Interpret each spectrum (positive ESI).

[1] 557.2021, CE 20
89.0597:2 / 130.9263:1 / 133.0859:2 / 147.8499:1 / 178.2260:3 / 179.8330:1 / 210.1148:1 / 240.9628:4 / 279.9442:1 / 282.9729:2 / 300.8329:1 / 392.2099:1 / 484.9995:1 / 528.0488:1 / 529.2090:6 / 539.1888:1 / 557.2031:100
Low-mass fragments fit 133.0859 C6H13O3+, 89.0597 C4H9O2+.

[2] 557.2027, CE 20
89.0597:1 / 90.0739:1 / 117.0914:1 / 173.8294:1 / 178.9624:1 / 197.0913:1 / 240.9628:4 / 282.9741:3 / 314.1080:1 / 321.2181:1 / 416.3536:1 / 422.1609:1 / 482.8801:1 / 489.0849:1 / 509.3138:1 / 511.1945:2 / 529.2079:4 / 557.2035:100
Precursor loses CO to 529.2079. Low-mass fragments fit 117.0914 C6H13O2+, 89.0597 C4H9O2+.

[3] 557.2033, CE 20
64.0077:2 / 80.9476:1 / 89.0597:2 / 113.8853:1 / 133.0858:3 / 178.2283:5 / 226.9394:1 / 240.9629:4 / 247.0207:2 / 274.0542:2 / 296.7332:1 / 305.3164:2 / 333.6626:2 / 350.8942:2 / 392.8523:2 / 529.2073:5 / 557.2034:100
Low-mass fragments fit 133.0858 C6H13O3+, 89.0597 C4H9O2+.

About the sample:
Study organism: Homo sapiens
Study: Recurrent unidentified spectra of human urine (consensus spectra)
